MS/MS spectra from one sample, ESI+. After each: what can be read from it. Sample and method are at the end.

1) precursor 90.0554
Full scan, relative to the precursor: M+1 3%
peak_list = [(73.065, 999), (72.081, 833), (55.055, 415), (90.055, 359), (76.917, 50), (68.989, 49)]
No formula scored well. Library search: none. Observed at 11.4 min. CE 35.

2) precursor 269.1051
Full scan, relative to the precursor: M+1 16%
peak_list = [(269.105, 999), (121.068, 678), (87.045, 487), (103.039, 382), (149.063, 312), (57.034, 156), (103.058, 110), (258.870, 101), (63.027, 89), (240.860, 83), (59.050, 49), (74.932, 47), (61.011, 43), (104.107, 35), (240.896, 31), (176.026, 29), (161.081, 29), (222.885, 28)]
Ranked ion formulas (unconfirmed): C10H21O6S+ (score 0.75, explains 59%). If right, neutral C10H20O6S, [M+H]+. Under C10H21O6S+: assigned ions: 161.081 C7H13O4+, 149.063 C6H13O2S+, 121.068 C5H13OS+, 103.058 C5H11S+, 103.039 C4H7O3+, 87.045 C4H7O2+, 63.027 C2H7S+, 61.011 C2H5S+, 59.050 C3H7O+, 57.034 C3H5O+. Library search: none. Observed at 11.5 min. CE 35.

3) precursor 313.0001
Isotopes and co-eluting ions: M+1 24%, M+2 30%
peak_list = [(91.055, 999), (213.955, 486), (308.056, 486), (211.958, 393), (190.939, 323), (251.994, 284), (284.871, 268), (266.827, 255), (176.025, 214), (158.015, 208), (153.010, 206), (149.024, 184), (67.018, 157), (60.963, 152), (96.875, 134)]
Low-mass fragments fit 91.055 C7H7+, 67.018 C4H3O+. Often a marker: 91.055 (benzyl or tropylium); isomers are possible. No formula scored well. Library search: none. Observed at 11.5 min. CE 35.

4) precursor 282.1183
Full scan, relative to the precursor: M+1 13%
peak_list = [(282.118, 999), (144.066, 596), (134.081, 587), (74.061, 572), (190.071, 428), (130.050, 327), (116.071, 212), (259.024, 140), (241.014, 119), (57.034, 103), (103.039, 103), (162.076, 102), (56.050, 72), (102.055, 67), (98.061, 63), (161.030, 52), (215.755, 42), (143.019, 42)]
Ion formula probably C10H20NO8+. Observed at 11.5 min. CE 35.
Peaks: 56.050: C3H6N+; 57.034: C3H5O+; 74.061: C3H8NO+; 98.061: C5H8NO+ loss of C5H12O7; 102.055: C4H8NO2+ loss of C6H12O6; 103.039: C4H7O3+ loss of C6H13NO5; 116.071: C5H10NO2+ loss of C5H10O6; 130.050: C5H8NO3+ loss of C5H12O5; 134.081: C5H12NO3+ loss of C5H8O5; 143.019: C2H7O7+ loss of C8H13NO; 144.066: C6H10NO3+ loss of C4H10O5; 162.076: C6H12NO4+ loss of C4H8O4; 190.071: C7H12NO5+ loss of C3H8O3; 282.118: precursor

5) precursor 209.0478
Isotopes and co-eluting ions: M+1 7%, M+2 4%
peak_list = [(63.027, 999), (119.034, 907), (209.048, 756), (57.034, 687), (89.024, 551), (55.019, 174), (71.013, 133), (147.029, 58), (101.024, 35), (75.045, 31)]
Ion formula probably C7H13O5S+. Observed at 11.5 min. CE 35.
Peaks: 55.019: C3H3O+ loss of C4H10O4S; 57.034: C3H5O+ loss of C4H8O4S; 63.027: C2H7S+ loss of C5H6O5; 71.013: C3H3O2+ loss of C4H10O3S; 89.024: C3H5O3+ loss of C4H8O2S; 119.034: C4H7O4+ loss of C3H6OS; 147.029: C5H7O5+ loss of C2H6S; 209.048: precursor
Candidates for C7H13O5S [M]+, with the chance of each: C[S+](C)CC(C(=O)O)C(O)C(=O)O (in silico): 0.09; C[S+](C)CC(O)C(O)C(=O)C(=O)O (in silico): 0.07; other: 0.84

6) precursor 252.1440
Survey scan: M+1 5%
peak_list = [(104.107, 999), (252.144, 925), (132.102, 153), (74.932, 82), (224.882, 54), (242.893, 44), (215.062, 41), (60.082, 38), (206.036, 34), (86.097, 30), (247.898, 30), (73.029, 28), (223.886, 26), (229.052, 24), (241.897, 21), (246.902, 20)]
Ranked ion formulas (unconfirmed): C10H22NO6+ (score 0.61, explains 45%). Under C10H22NO6+: fragments: 132.102 C6H14NO2+, 104.107 C5H14NO+. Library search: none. Observed at 11.5 min. CE 35.

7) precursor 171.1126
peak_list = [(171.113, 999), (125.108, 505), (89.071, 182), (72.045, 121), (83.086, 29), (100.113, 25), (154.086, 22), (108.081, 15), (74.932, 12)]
Likely formula C8H14N2O2 ([M+H]+, ion C8H15N2O2+). Class: Carboxylic acids and derivatives. The spectrum may be mixed. Observed at 11.6 min. CE 35.
Peaks: 72.045: C3H6NO+ loss of C5H9NO; 83.086: C6H11+ loss of C2H4N2O2; 89.071: C3H9N2O+ loss of C5H6O; 100.113: C6H14N+ loss of C2HNO2; 125.108: C7H13N2+ loss of CH2O2; 154.086: C8H12NO2+ loss of NH3; 171.113: precursor

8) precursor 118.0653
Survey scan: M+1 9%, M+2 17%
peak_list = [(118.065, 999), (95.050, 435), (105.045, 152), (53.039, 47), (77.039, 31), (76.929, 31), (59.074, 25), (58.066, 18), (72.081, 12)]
Ion formula probably C8H8N+. Observed at 11.6 min. CE 35.

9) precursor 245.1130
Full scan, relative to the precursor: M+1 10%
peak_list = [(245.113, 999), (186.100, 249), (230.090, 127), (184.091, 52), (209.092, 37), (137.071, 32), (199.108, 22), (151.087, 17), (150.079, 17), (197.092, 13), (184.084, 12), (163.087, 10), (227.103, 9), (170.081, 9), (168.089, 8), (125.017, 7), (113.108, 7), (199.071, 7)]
[M+H]+ of C10H16N2O5, probably Palythine, COC1=C(NCC(=O)O)CC(O)(CO)CC1=N. Class: Carboxylic acids and derivatives. Observed at 11.6 min. CE 35.
Peaks: 137.071: C7H9N2O+ loss of C3H8O4; 151.087: C8H11N2O+ loss of C2H6O4; 197.092: C9H13N2O3+ loss of CH4O2; 199.108: C9H15N2O3+ loss of CH2O2; 209.092: C10H13N2O3+ loss of 2 H2O; 230.090: C9H14N2O5+•; 245.113: precursor
Candidates for C10H16N2O5 [M+H]+, with the chance of each: Palythine, COC1=C(NCC(=O)O)CC(O)(CO)CC1=N: 0.79; other: 0.21

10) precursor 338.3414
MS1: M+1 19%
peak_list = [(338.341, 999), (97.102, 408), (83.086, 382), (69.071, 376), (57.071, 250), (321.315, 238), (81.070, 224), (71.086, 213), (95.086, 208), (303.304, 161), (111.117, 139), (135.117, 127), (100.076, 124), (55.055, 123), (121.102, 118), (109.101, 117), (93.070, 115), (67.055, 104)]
Likely formula C22H43NO ([M+H]+, ion C22H44NO+). Class: Fatty Acyls. Observed at 11.6 min. CE 35.
Peaks: 55.055: C4H7+; 57.071: C4H9+; 67.055: C5H7+; 69.071: C5H9+; 71.086: C5H11+; 81.070: C6H9+; 83.086: C6H11+; 93.070: C7H9+; 95.086: C7H11+; 97.102: C7H13+; 100.076: C5H10NO+; 109.101: C8H13+; 111.117: C8H15+; 121.102: C9H13+; 135.117: C10H15+; 338.341: precursor

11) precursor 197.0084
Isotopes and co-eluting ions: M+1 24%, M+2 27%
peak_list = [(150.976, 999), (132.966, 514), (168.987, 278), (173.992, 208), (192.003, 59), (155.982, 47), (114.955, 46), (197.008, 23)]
Reads as inorganic or metal-containing ion. Observed at 11.6 min. CE 35.

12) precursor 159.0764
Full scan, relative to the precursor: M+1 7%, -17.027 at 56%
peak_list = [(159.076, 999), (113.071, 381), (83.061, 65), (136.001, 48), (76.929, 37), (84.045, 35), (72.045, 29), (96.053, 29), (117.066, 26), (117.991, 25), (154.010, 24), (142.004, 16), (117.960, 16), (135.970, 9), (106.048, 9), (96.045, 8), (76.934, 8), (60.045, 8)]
[M+H]+ of C6H10N2O3, probably 5-hydroxyectoine, CC1=NC(C(=O)O)C(O)CN1. Class: Carboxylic acids and derivatives. Observed at 11.7 min. CE 35.
Peaks: 72.045: C3H6NO+ loss of C3H5NO2; 83.061: C4H7N2+ loss of C2H4O3; 84.045: C4H6NO+ loss of C2H5NO2; 113.071: C5H9N2O+ loss of CH2O2; 117.066: C4H9N2O2+ loss of C2H2O; 159.076: precursor
Candidates for C6H10N2O3 [M+H]+, with the chance of each: 5-hydroxyectoine, CC1=NC(C(=O)O)C(O)CN1: 0.76; other: 0.24

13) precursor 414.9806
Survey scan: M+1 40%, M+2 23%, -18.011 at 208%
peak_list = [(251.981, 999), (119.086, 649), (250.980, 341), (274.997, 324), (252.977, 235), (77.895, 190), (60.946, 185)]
Reads as inorganic or metal-containing ion. Observed at 11.7 min. CE 35.

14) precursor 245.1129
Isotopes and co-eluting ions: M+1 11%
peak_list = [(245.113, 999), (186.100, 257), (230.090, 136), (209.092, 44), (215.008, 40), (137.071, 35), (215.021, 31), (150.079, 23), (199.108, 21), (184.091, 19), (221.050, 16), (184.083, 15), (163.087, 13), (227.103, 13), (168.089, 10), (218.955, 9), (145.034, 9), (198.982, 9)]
[M+H]+ of C10H16N2O5, probably Palythine, COC1=C(NCC(=O)O)CC(O)(CO)CC1=N. Class: Carboxylic acids and derivatives. Observed at 11.8 min. CE 35.
Peaks: 137.071: C7H9N2O+ loss of C3H8O4; 163.087: C9H11N2O+ loss of CH6O4; 199.108: C9H15N2O3+ loss of CH2O2; 209.092: C10H13N2O3+ loss of 2 H2O; 227.103: C10H15N2O4+ loss of H2O; 230.090: C9H14N2O5+•; 245.113: precursor
Candidates for C10H16N2O5 [M+H]+, with the chance of each: Palythine, COC1=C(NCC(=O)O)CC(O)(CO)CC1=N: 0.77; other: 0.23

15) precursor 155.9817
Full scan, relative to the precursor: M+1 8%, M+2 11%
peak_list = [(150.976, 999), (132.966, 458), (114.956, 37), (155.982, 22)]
Reads as inorganic or metal-containing ion. Observed at 11.8 min. CE 35.

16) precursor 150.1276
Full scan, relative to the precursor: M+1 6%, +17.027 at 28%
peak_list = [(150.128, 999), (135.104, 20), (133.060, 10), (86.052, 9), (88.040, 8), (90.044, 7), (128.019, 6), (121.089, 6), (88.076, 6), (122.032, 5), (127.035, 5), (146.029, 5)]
Composition C10H16N+; not identified further. Observed at 11.8 min. CE 35.

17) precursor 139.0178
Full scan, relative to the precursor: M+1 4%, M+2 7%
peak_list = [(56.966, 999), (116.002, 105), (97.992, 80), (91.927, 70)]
Reads as inorganic or metal-containing ion. A better scan would help confirm this. Observed at 11.9 min. CE 35.

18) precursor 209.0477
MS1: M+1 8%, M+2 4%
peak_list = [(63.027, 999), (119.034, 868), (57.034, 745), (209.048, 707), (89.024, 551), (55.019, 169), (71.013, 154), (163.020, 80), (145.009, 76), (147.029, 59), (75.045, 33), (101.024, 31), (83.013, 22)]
Ion formula probably C7H13O5S+. Observed at 11.9 min. CE 35.
Peaks: 55.019: C3H3O+ loss of C4H10O4S; 57.034: C3H5O+ loss of C4H8O4S; 63.027: C2H7S+ loss of C5H6O5; 71.013: C3H3O2+ loss of C4H10O3S; 89.024: C3H5O3+ loss of C4H8O2S; 119.034: C4H7O4+ loss of C3H6OS; 147.029: C5H7O5+ loss of C2H6S; 209.048: precursor
Candidates for C7H13O5S [M]+, with the chance of each: C[S+](C)CC(C(=O)O)C(O)C(=O)O (in silico): 0.09; C[S+](C)CC(O)C(O)C(=O)C(=O)O (in silico): 0.07; other: 0.84

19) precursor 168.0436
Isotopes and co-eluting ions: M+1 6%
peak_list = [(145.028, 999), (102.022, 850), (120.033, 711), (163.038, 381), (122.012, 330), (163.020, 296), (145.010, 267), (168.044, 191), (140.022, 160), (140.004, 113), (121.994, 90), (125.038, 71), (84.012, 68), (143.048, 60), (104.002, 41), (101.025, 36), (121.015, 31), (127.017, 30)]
Composition C3H10N3O3S+; not identified further. A better scan would help confirm this. Some main peaks are unassigned, so the spectrum may be mixed. Observed at 11.9 min. CE 35.

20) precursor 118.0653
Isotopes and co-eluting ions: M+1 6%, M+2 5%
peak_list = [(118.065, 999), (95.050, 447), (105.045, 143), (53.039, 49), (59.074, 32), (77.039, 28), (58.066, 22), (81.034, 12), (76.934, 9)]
Ion formula probably C8H8N+. Observed at 12.0 min. CE 35.

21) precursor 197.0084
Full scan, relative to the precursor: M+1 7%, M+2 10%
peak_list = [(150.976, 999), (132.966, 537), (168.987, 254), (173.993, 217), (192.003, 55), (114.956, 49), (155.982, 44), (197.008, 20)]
Reads as inorganic or metal-containing ion. Observed at 12.0 min. CE 35.

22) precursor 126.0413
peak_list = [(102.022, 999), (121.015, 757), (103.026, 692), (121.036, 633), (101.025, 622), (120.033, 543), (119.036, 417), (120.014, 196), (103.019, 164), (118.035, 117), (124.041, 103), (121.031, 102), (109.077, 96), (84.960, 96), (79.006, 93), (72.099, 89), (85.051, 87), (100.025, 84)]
No formula scored well. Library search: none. Observed at 12.0 min. CE 35.

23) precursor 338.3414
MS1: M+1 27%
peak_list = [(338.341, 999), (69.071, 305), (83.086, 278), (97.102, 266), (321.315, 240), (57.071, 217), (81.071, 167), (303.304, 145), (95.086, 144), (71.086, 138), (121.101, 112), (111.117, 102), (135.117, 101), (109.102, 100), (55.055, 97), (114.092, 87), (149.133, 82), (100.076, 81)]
Likely formula C22H43NO ([M+H]+, ion C22H44NO+). Class: Fatty Acyls. Observed at 12.0 min. CE 35.
Peaks: 55.055: C4H7+; 57.071: C4H9+; 69.071: C5H9+; 71.086: C5H11+; 81.071: C6H9+; 83.086: C6H11+; 95.086: C7H11+; 97.102: C7H13+; 100.076: C5H10NO+; 109.102: C8H13+; 111.117: C8H15+; 114.092: C6H12NO+; 121.101: C9H13+; 135.117: C10H15+; 149.133: C11H17+ loss of C11H27NO; 338.341: precursor

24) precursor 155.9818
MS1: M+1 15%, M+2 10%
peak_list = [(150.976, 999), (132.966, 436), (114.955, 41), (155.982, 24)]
Reads as inorganic or metal-containing ion. Observed at 12.0 min. CE 35.

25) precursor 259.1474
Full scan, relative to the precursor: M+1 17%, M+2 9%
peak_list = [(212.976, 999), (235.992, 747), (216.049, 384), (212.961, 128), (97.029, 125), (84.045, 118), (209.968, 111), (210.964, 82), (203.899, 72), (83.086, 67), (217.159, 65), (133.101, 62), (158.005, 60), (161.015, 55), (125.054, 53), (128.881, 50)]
Low-mass fragments fit 133.101 C10H13+, 97.029 C5H5O2+, 84.045 C4H6NO+, 83.086 C6H11+. No formula scored well. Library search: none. Observed at 12.1 min. CE 35.

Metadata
MS platform: Q Exactive
Dose: 90 nM
Method: HILIC positive mode DDA
Material: marine particulate matter on filter
Treatment: 13C7,15N-labelled homarine
Latitude and longitude as deposited: 48.15 N, 123.01 W
Setting: Puget Sound seawater, 8 m depth, summer
Time: 96 hours
Dataset: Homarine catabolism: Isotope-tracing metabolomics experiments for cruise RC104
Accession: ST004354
